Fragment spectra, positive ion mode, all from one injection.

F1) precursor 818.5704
strong (>30%): 184.0730 [C5H15NO4P+]
medium (5-30%): 58.9269 86.0951 146.9847 [C4H4O4P+] 185.0757 317.7965 645.4944 675.5315 769.4799
weak (<5%): 752.5142
Result: Ion C47H81NO8P+, likely [M+H]+ of C47H80NO8P; structure open. RT = 574 s

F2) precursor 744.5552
strong (>30%): 184.0731 [C5H15NO4P+] 601.5182 [C39H69O4+ (loss of C2H10NO4P)]
medium (5-30%): 87.0432 [C4H7O2+] 120.9657 135.1192 185.0754 602.5243 [C35H73NO4P+ (loss of C6H6O4)] 604.5477 704.4819 744.5513 [C41H79NO8P+ precursor]
Result: Best ion formula, uncertain: C41H79NO8P+. RT = 655 s

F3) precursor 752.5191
strong (>30%): 184.0728 [C5H15NO4P+]
medium (5-30%): 146.9796 184.1106 [C6H19NO3P+] 185.1357 361.2785 367.2651 [C25H35O2+] 569.4545 609.5207 [C41H69O3+ (loss of CH6NO5P)] 693.4383 752.5193 [C42H75NO8P+ precursor]
Result: Probably PC 34:5, C42H74NO8P, as [M+H]+. RT = 571 s

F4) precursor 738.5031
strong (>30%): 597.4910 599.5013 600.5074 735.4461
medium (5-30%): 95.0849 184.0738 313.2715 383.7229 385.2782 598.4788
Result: Best ion formula, uncertain: C41H73NO8P+. RT = 534 s

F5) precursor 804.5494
strong (>30%): 146.9809 [C2H5NaO4P+] 184.0733 621.4821 622.4861 745.4733 [C41H71NaO8P+ (loss of C3H9N)] 804.5496 [C44H80NNaO8P+ precursor]
medium (5-30%): 86.0952 600.5059 [C33H72NNaO4P+] 746.4891 [C41H72NaO8P+•] 747.4751
Result: Ion C44H80NNaO8P+, likely [M+Na]+ of C44H80NO8P; structure open. Likely class: Glycerophospholipids. RT = 757 s

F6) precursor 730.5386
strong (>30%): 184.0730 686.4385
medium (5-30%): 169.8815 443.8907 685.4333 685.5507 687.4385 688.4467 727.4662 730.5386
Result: Probably PC 32:2, C40H76NO8P, as [M+H]+. Some main peaks are unassigned, so the spectrum may be mixed. RT = 602 s

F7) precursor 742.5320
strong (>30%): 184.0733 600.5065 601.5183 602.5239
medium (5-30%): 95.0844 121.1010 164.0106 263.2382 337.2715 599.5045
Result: Fragments with one fitting formula: 121.1010 C9H13+. RT = 637 s

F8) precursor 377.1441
strong (>30%): 243.0861
medium (5-30%): 154.0517 157.0765 [C10H9N2+] 172.0875 [C10H10N3+] 198.0668 [C11H8N3O+ (loss of C6H13NO5)] 209.1155 216.0749 [C8H12N2O5+•] 230.9314 244.0891 377.1433 [C17H21N4O6+ precursor]
Result: Tentatively Riboflavin, Cc1cc2nc3c(=O)[nH]c(=O)nc-3n(CC(O)C(O)C(O)CO)c2cc1C (C17H20N4O6, [M+H]+). Likely class: Pteridines and derivatives. RT = 201 s.
Possible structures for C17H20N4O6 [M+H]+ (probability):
Riboflavin, Cc1cc2nc3c(=O)[nH]c(=O)nc-3n(CC(O)C(O)C(O)CO)c2cc1C, p=0.56
Cc1ccc2c(nc3c(=O)[nH]c(=O)nc-3n2CC(O)C(O)C(O)CO)c1C, p=0.07
Cc1cc2nc3c(=O)n(O)c(=O)nc-3n(CC(O)C(O)CCO)c2cc1C (in silico), p=0.03
other, p=0.34

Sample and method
Sample origin: Mus musculus
MS platform: maXis
Preparation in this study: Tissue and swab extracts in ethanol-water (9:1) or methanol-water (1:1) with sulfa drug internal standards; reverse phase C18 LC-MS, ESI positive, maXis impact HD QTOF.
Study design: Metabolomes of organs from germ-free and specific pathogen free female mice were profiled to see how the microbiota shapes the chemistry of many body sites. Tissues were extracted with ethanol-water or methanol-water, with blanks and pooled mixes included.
Health: healthy
Genotype: germ free
Method: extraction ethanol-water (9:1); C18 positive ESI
Sex: female
Extract: ethanol-water (9:1)
Data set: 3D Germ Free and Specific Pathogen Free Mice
Keywords: mouse
